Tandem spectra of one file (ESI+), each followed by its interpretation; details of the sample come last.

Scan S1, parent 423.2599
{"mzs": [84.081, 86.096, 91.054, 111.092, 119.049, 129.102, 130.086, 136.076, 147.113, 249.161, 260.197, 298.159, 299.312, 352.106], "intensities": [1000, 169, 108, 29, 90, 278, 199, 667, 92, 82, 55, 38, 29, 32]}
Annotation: Tentatively tyrosylisoleucyllysine, CCC(C)C(NC(=O)C(N)Cc1ccc(O)cc1)C(=O)NC(CCCCN)C(=O)O or a related isomer (C21H34N4O5, [M+H]+). Likely class: Polypeptides. It comes off at 583 s. Collision energy 50.
Peak assignments: 84.081 C5H10N+; 86.096 C5H12N+; 91.054 C7H7+; 119.049 C8H7O+; 129.102 C6H13N2O+; 130.086 C6H12NO2+; 136.076 C8H10NO+; 147.113 C6H15N2O2+; 260.197 C12H26N3O3+
Chance of each structure for C21H34N4O5 [M+H]+: tyrosylleucyllysine, CC(C)CC(NC(=O)C(N)Cc1ccc(O)cc1)C(=O)NC(CCCCN)C(=O)O: 0.18; tyrosylisoleucyllysine, CCC(C)C(NC(=O)C(N)Cc1ccc(O)cc1)C(=O)NC(CCCCN)C(=O)O: 0.04; other: 0.78

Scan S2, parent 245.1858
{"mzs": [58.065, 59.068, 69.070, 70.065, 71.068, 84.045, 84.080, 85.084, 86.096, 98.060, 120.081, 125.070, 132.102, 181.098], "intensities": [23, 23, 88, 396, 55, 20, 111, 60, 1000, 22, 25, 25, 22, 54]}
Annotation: Tentatively H-Leu-Ile-OH, CCC(C)C(NC(=O)C(N)CC(C)C)C(=O)O or a related isomer (C12H24N2O3, [M+H]+). Likely class: Carboxylic acids and derivatives. It comes off at 583 s. Collision energy 50.
Peak assignments: 69.070 C5H9+; 70.065 C4H8N+; 84.080 C5H10N+; 86.096 C5H12N+

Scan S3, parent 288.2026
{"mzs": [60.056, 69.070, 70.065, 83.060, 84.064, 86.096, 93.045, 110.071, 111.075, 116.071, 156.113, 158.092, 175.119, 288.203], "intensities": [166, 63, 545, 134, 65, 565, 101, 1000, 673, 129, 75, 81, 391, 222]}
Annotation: Tentatively isoleucylarginine, CCC(C)C(N)C(=O)NC(CCCN=C(N)N)C(=O)O or a related isomer (C12H25N5O3, [M+H]+). Likely class: Carboxylic acids and derivatives. The spectrum may be mixed. It comes off at 583 s. Collision energy 50.
Peak assignments: 69.070 C5H9+; 70.065 C4H8N+; 83.060 C4H7N2+; 86.096 C5H12N+; 93.045 C5H5N2+; 110.071 C5H8N3+; 116.071 C5H10NO2+; 156.113 C7H14N3O+; 158.092 C6H12N3O2+; 175.119 C6H15N4O2+; 288.203 precursor

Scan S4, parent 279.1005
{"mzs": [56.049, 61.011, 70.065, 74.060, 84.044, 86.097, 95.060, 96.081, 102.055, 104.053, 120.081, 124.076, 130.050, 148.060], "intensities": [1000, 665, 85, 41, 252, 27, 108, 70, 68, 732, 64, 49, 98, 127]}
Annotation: Tentatively Met-Glu, CSCCC(N)C(=O)NC(CCC(=O)O)C(=O)O or a related isomer (C10H18N2O5S, [M+H]+). Likely class: Carboxylic acids and derivatives. It comes off at 584 s. Collision energy 50.
Peak assignments: 56.049 C3H6N+; 61.011 C2H5S+; 70.065 C4H8N+; 74.060 C3H8NO+; 84.044 C4H6NO+; 95.060 C5H7N2+; 96.081 C6H10N+; 102.055 C4H8NO2+; 104.053 C4H10NS+; 120.081 C8H10N+; 124.076 C7H10NO+; 130.050 C5H8NO3+; 148.060 C5H10NO4+
Chance of each structure for C10H18N2O5S [M+H]+: Met-Glu, CSCCC(N)C(=O)NC(CCC(=O)O)C(=O)O: 0.61; other: 0.39

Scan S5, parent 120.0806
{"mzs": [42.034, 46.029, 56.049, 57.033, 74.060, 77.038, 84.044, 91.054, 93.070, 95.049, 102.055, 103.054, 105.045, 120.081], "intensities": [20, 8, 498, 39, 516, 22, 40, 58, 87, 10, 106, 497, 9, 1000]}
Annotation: The ion is C8H10N+. The spectrum may be mixed. It comes off at 584 s. Collision energy 50.
Peak assignments: 56.049 C3H6N+ (C5H4 lost); 77.038 C6H5+ (C2H5N lost); 91.054 C7H7+ (CH3N lost); 93.070 C7H9+ (HCN lost); 103.054 C8H7+ (NH3 lost); 120.081 precursor

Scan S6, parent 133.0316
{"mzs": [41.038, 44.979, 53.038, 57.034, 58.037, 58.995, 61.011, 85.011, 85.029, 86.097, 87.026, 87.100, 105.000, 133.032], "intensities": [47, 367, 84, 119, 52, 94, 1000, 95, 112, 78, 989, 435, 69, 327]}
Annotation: Likely formula C5H8O2S ([M+H]+, ion C5H9O2S+). The spectrum may be mixed. It comes off at 584 s. Collision energy 50.
Peak assignments: 41.038 C3H5+ (C2H4O2S lost); 44.979 CHS+ (C4H8O2 lost); 53.038 C4H5+ (CH4O2S lost); 57.034 C3H5O+ (C2H4OS lost); 58.995 C2H3S+ (C3H6O2 lost); 61.011 C2H5S+ (C3H4O2 lost); 85.011 C4H5S+ (CH4O2 lost); 85.029 C4H5O2+ (CH4S lost); 87.026 C4H7S+ (CH2O2 lost); 105.000 C3H5O2S+ (C2H4 lost); 133.032 precursor
Chance of each structure for C5H8O2S [M+H]+: 3-methylsulfanyloxolan-2-one, CSC1CCOC1=O: 0.19; other: 0.81

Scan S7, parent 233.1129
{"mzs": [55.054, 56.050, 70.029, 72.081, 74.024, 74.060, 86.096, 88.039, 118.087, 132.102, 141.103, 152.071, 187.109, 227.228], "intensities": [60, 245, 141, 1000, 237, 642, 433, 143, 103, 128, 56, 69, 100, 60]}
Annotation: Tentatively Aspartyl-Valine, CC(C)C(NC(=O)C(N)CC(=O)O)C(=O)O or a related isomer (C9H16N2O5, [M+H]+). It comes off at 585 s. Collision energy 50.
Peak assignments: 55.054 C4H7+; 56.050 C3H6N+; 70.029 C3H4NO+; 72.081 C4H10N+; 74.024 C2H4NO2+; 74.060 C3H8NO+; 86.096 C5H12N+; 88.039 C3H6NO2+; 132.102 C6H14NO2+; 141.103 C7H13N2O+ (C2H4O4 lost); 152.071 C8H10NO2+ (CH7NO3 lost); 187.109 C8H15N2O3+ (CH2O2 lost)
Chance of each structure for C9H16N2O5 [M+H]+: CC(C)C(NC(=O)CC(N)C(=O)O)C(=O)O: 0.13; Aspartyl-Valine, CC(C)C(NC(=O)C(N)CC(=O)O)C(=O)O: 0.13; other: 0.74

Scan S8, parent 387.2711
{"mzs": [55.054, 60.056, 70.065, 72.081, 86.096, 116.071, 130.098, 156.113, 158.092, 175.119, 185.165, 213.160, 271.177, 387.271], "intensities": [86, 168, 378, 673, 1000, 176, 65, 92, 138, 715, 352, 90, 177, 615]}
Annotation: Tentatively VIR, CCC(C)C(NC(=O)C(N)C(C)C)C(=O)NC(CCCN=C(N)N)C(=O)O or a related isomer (C17H34N6O4, [M+H]+). Likely class: Polypeptides. It comes off at 585 s. Collision energy 50.
Peak assignments: 55.054 C4H7+; 70.065 C4H8N+; 72.081 C4H10N+; 86.096 C5H12N+; 116.071 C5H10NO2+; 130.098 C5H12N3O+; 156.113 C7H14N3O+; 158.092 C6H12N3O2+; 175.119 C6H15N4O2+; 185.165 C10H21N2O+; 213.160 C11H21N2O2+; 271.177 C12H23N4O3+; 387.271 precursor
Chance of each structure for C17H34N6O4 [M+H]+: VIR, CCC(C)C(NC(=O)C(N)C(C)C)C(=O)NC(CCCN=C(N)N)C(=O)O: 0.18; valylleucylarginine, CC(C)CC(NC(=O)C(N)C(C)C)C(=O)NC(CCCN=C(N)N)C(=O)O: 0.10; other: 0.72

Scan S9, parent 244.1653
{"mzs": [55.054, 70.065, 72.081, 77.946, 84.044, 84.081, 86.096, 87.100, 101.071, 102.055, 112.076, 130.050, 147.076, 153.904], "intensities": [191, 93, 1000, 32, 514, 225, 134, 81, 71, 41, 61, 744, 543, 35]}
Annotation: Tentative composition C11H22N3O3+. Possibly formed in the source. It comes off at 585 s. Collision energy 50.
Peak assignments: 55.054 C4H7+; 70.065 C4H8N+; 72.081 C4H10N+; 84.044 C4H6NO+; 84.081 C5H10N+; 86.096 C5H12N+; 101.071 C4H9N2O+; 102.055 C4H8NO2+; 112.076 C6H10NO+; 130.050 C5H8NO3+; 147.076 C5H11N2O3+ (C6H11N lost)

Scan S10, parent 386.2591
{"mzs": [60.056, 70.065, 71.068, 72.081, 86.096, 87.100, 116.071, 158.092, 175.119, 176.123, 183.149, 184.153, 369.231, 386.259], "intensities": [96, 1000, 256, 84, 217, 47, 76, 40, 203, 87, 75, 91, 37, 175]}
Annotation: Likely formula C17H32N6O4 ([M+H]+, ion C17H33N6O4+). Likely class: Polypeptides. What was isolated is the M+1 isotope of that ion. It comes off at 586 s. Collision energy 50.

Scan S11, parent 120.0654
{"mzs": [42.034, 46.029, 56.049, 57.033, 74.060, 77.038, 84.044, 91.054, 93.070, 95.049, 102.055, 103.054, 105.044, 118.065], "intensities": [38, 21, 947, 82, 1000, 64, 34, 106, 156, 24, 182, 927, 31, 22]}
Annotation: Tentatively threonine, CC(O)C(N)C(=O)O (C4H9NO3, [M+H]+). Likely class: Carboxylic acids and derivatives. It comes off at 587 s. Collision energy 50.
Peak assignments: 56.049 C3H6N+ (CH2O2 + H2O lost); 57.033 C3H5O+ (CH5NO2 lost); 74.060 C3H8NO+ (CH2O2 lost); 102.055 C4H8NO2+ (H2O lost)
Chance of each structure for C4H9NO3 [M+H]+: threonine, CC(O)C(N)C(=O)O: 0.59; O=C(O)CNCCO: 0.07; other: 0.34

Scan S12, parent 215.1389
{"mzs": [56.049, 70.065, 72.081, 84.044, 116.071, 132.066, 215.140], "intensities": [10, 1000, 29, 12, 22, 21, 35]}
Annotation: Tentatively H-Pro-Val-OH, CC(C)C(NC(=O)C1CCCN1)C(=O)O or a related isomer (C10H18N2O3, [M+H]+). Likely class: Carboxylic acids and derivatives. It comes off at 587 s. Collision energy 50.
Peak assignments: 70.065 C4H8N+; 215.140 precursor
Chance of each structure for C10H18N2O3 [M+H]+: H-Pro-Val-OH, CC(C)C(NC(=O)C1CCCN1)C(=O)O: 0.39; other: 0.61

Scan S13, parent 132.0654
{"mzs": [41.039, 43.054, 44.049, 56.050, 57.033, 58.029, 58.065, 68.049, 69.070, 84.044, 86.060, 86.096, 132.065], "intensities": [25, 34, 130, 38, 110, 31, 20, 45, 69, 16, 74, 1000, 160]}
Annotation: The ion is C5H10NO3+. Much of the strong signal is not assigned to this ion. The spectrum may be mixed. It comes off at 587 s. Collision energy 50.

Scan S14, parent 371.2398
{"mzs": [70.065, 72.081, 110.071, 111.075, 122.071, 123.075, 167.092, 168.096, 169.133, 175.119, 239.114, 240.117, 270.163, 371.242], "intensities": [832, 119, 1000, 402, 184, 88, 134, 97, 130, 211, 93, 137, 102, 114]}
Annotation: Tentatively prolylvalylarginine, CC(C)C(NC(=O)C1CCCN1)C(=O)NC(CCCN=C(N)N)C(=O)O or a related isomer (C16H30N6O4, [M+H]+). Likely class: Polypeptides. This scan alone may not settle the call. The spectrum may be mixed. It comes off at 587 s. Collision energy 50.
Peak assignments: 70.065 C4H8N+; 72.081 C4H10N+; 110.071 C5H8N3+; 122.071 C6H8N3+; 167.092 C7H11N4O+; 169.133 C9H17N2O+; 175.119 C6H15N4O2+; 239.114 C10H15N4O3+; 371.242 precursor
Chance of each structure for C16H30N6O4 [M+H]+: prolylvalylarginine, CC(C)C(NC(=O)C1CCCN1)C(=O)NC(CCCN=C(N)N)C(=O)O: 0.60; other: 0.40

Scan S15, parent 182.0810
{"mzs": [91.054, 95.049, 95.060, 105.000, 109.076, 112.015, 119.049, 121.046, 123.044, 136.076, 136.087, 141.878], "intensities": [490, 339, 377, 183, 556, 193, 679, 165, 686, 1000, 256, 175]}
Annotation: Likely Tyrosine, NC(Cc1ccc(O)cc1)C(=O)O (C9H11NO3, [M+H]+). Likely class: Carboxylic acids and derivatives. It comes off at 587 s. Collision energy 50.
Peak assignments: 91.054 C7H7+ benzyl/tropylium; 95.049 C6H7O+ (C3H5NO2 lost); 112.015 C5H4O3+•; 119.049 C8H7O+ (CH5NO2 lost); 123.044 C7H7O2+ (C2H5NO lost); 136.076 C8H10NO+ tyrosine immonium
Chance of each structure for C9H11NO3 [M+H]+: Tyrosine, NC(Cc1ccc(O)cc1)C(=O)O: 0.90; other: 0.10

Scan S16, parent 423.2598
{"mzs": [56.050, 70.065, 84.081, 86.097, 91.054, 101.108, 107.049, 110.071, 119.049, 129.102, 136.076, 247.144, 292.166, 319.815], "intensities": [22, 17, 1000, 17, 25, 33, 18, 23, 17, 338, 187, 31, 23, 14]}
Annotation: Likely formula C21H34N4O5 ([M+H]+, ion C21H35N4O5+). Likely class: Polypeptides. It comes off at 588 s. Collision energy 50.
Peak assignments: 84.081 C5H10N+; 129.102 C6H13N2O+; 136.076 C8H10NO+
Chance of each structure for C21H34N4O5 [M+H]+: Lys-Tyr-Leu, CC(C)CC(NC(=O)C(Cc1ccc(O)cc1)NC(=O)C(N)CCCCN)C(=O)O: 0.30; Lys-Tyr-Ile, CCC(C)C(NC(=O)C(Cc1ccc(O)cc1)NC(=O)C(N)CCCCN)C(=O)O: 0.14; other: 0.56

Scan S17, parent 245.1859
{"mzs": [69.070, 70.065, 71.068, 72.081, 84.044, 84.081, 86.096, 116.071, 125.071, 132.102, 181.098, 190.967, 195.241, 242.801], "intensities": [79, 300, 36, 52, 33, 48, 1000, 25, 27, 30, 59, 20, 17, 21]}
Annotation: Tentatively H-Leu-Ile-OH, CCC(C)C(NC(=O)C(N)CC(C)C)C(=O)O or a related isomer (C12H24N2O3, [M+H]+). Likely class: Carboxylic acids and derivatives. It comes off at 588 s. Collision energy 50.
Peak assignments: 69.070 C5H9+; 70.065 C4H8N+; 72.081 C4H10N+; 84.081 C5H10N+; 86.096 C5H12N+

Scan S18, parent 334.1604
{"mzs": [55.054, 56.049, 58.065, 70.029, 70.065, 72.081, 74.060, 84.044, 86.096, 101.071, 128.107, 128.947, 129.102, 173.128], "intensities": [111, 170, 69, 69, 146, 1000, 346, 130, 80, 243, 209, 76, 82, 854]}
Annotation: Tentatively Thr-Val-Asp, CC(C)C(NC(=O)C(N)C(C)O)C(=O)NC(CC(=O)O)C(=O)O or a related isomer (C13H23N3O7, [M+H]+). Likely class: Polypeptides. It comes off at 588 s. Collision energy 50.
Peak assignments: 55.054 C4H7+; 56.049 C3H6N+; 58.065 C3H8N+; 70.029 C3H4NO+; 70.065 C4H8N+; 72.081 C4H10N+; 74.060 C3H8NO+; 84.044 C4H6NO+; 86.096 C5H12N+; 101.071 C4H9N2O+; 128.107 C7H14NO+; 129.102 C6H13N2O+; 173.128 C8H17N2O2+
Chance of each structure for C13H23N3O7 [M+H]+: Thr-Val-Asp, CC(C)C(NC(=O)C(N)C(C)O)C(=O)NC(CC(=O)O)C(=O)O: 0.54; Val-Thr-Asp, CC(C)C(N)C(=O)NC(C(=O)NC(CC(=O)O)C(=O)O)C(C)O: 0.05; other: 0.41

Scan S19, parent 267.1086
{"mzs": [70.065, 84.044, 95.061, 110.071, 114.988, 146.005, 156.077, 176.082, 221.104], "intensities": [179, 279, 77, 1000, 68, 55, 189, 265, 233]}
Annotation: Tentatively O=C1CCC(C(=O)NC(Cc2cnc[nH]2)C(=O)O)N1 or a related isomer (C11H14N4O4, [M+H]+). Likely class: Carboxylic acids and derivatives. It comes off at 588 s. Collision energy 50.
Peak assignments: 70.065 C4H8N+; 84.044 C4H6NO+; 95.061 C5H7N2+; 110.071 C5H8N3+; 156.077 C6H10N3O2+; 176.082 C9H10N3O+ (C2H5NO3 lost)
Chance of each structure for C11H14N4O4 [M+H]+: O=C1CCC(C(=O)NC(Cc2cnc[nH]2)C(=O)O)N1: 0.36; other: 0.64

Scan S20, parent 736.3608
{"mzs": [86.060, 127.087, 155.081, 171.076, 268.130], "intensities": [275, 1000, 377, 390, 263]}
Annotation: Tentative composition C32H50N9O11+. This scan alone may not settle the call. It comes off at 588 s. Collision energy 50.
Peak assignments: 86.060 C4H8NO+; 127.087 C6H11N2O+; 155.081 C7H11N2O2+; 171.076 C7H11N2O3+; 268.130 C13H14N7+

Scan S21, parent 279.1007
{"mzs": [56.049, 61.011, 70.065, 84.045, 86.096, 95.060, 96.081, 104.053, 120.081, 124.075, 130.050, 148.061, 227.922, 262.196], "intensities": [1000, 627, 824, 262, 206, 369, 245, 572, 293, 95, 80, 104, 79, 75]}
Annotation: Tentatively Met-Glu, CSCCC(N)C(=O)NC(CCC(=O)O)C(=O)O or a related isomer (C10H18N2O5S, [M+H]+). Likely class: Carboxylic acids and derivatives. It comes off at 589 s. Collision energy 50.
Peak assignments: 56.049 C3H6N+; 61.011 C2H5S+; 70.065 C4H8N+; 84.045 C4H6NO+; 86.096 C5H12N+; 95.060 C5H7N2+; 96.081 C6H10N+; 104.053 C4H10NS+; 120.081 C8H10N+; 124.075 C7H10NO+; 130.050 C5H8NO3+; 148.061 C5H10NO4+
Chance of each structure for C10H18N2O5S [M+H]+: Met-Glu, CSCCC(N)C(=O)NC(CCC(=O)O)C(=O)O: 0.57; other: 0.43

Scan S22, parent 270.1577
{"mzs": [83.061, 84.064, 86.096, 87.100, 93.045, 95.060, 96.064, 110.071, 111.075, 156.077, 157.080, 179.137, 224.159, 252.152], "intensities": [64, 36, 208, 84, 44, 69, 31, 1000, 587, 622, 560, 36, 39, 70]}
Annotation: Fragments with one fitting formula: 156.077 C6H10N3O2+, 110.071 C5H8N3+, 95.060 C5H7N2+, 86.096 C5H12N+, 83.061 C4H7N2+. No confident formula. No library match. The spectrum may be mixed. It comes off at 590 s. Collision energy 50.

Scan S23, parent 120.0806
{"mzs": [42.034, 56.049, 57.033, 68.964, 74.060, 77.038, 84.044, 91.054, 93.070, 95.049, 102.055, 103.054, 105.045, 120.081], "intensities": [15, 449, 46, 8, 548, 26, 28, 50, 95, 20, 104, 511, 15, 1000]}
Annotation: The ion is C8H10N+. The spectrum may be mixed. It comes off at 590 s. Collision energy 50.
Peak assignments: 56.049 C3H6N+ (C5H4 lost); 77.038 C6H5+ (C2H5N lost); 91.054 C7H7+ (CH3N lost); 93.070 C7H9+ (HCN lost); 103.054 C8H7+ (NH3 lost); 120.081 precursor

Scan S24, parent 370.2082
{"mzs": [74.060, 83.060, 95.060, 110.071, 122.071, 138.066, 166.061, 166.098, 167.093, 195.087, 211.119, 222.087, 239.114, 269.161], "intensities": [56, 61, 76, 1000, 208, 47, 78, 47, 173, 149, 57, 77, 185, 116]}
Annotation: Tentatively CCC(C)C(NC(=O)C(Cc1cnc[nH]1)NC(=O)C(N)C(C)O)C(=O)O or a related isomer (C16H27N5O5, [M+H]+). Likely class: Polypeptides. It comes off at 591 s. Collision energy 50.
Peak assignments: 74.060 C3H8NO+; 83.060 C4H7N2+; 95.060 C5H7N2+; 110.071 C5H8N3+; 122.071 C6H8N3+; 138.066 C6H8N3O+; 166.061 C7H8N3O2+; 166.098 C8H12N3O+; 167.093 C7H11N4O+; 195.087 C8H11N4O2+; 211.119 C9H15N4O2+; 222.087 C10H12N3O3+; 239.114 C10H15N4O3+; 269.161 C12H21N4O3+

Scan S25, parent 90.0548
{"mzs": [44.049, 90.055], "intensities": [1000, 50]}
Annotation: Likely formula C3H7NO2 ([M+H]+, ion C3H8NO2+). This scan alone may not settle the call. It comes off at 591 s. Collision energy 50.
Peak assignments: 44.049 C2H6N+ (CH2O2 lost); 90.055 precursor
Chance of each structure for C3H7NO2 [M+H]+: Alanine, CC(N)C(=O)O: 0.31; beta-Alanine, NCCC(=O)O: 0.05; Sarcosine, CNCC(=O)O: 0.03; other: 0.61

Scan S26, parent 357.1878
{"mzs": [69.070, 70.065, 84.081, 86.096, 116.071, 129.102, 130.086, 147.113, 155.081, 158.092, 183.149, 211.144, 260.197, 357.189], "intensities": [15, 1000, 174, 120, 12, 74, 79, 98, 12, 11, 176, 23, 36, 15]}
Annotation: Tentative composition C14H25N6O5+. The spectrum may be mixed. It comes off at 591 s. Collision energy 50.
Peak assignments: 70.065 C4H8N+; 84.081 C5H10N+; 86.096 C5H12N+; 129.102 C6H13N2O+; 130.086 C6H12NO2+; 147.113 C6H15N2O2+; 183.149 C10H19N2O+; 357.189 precursor
Chance of each structure for C14H24N6O5 [M+H]+: PyroGlu-Ala-Arg, CC(NC(=O)C1CCC(=O)N1)C(=O)NC(CCCN=C(N)N)C(=O)O: 0.25; other: 0.75

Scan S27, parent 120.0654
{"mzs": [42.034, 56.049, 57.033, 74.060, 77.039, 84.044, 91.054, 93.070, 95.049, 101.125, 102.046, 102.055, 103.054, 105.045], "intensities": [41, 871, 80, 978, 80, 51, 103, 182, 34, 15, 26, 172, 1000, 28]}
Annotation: The ion is C4H10NO3+. Likely class: Carboxylic acids and derivatives. It comes off at 592 s. Collision energy 50.
Peak assignments: 42.034 C2H4N+ (C2H6O3 lost); 56.049 C3H6N+ (CH2O2 + H2O lost); 57.033 C3H5O+ (CH5NO2 lost); 74.060 C3H8NO+ (CH2O2 lost); 84.044 C4H6NO+ (2 H2O lost); 102.055 C4H8NO2+ (H2O lost)

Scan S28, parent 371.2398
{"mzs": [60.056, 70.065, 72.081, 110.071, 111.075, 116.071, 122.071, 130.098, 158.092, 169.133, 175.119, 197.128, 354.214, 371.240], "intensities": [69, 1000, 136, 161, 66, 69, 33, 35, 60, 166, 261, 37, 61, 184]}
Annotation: Tentatively prolylvalylarginine, CC(C)C(NC(=O)C1CCCN1)C(=O)NC(CCCN=C(N)N)C(=O)O or a related isomer (C16H30N6O4, [M+H]+). Likely class: Polypeptides. It comes off at 592 s. Collision energy 50.
Peak assignments: 70.065 C4H8N+; 72.081 C4H10N+; 110.071 C5H8N3+; 116.071 C5H10NO2+; 158.092 C6H12N3O2+; 169.133 C9H17N2O+; 175.119 C6H15N4O2+; 354.214 C16H28N5O4+ (NH3 lost); 371.240 precursor
Chance of each structure for C16H30N6O4 [M+H]+: prolylvalylarginine, CC(C)C(NC(=O)C1CCCN1)C(=O)NC(CCCN=C(N)N)C(=O)O: 0.65; other: 0.35

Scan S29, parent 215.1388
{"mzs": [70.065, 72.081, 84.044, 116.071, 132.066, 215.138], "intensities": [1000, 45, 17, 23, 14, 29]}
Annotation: Likely H-Pro-Val-OH, CC(C)C(NC(=O)C1CCCN1)C(=O)O or a close isomer (C10H18N2O3, [M+H]+). Likely class: Carboxylic acids and derivatives. It comes off at 592 s. Collision energy 50.
Peak assignments: 70.065 C4H8N+; 72.081 C4H10N+; 215.138 precursor
Chance of each structure for C10H18N2O3 [M+H]+: H-Pro-Val-OH, CC(C)C(NC(=O)C1CCCN1)C(=O)O: 0.78; other: 0.22

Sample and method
Acquired on: Thermo Orbitrap Exploris 240
Run type: pooled QC
Sample: material: Bacterial cells
Dataset: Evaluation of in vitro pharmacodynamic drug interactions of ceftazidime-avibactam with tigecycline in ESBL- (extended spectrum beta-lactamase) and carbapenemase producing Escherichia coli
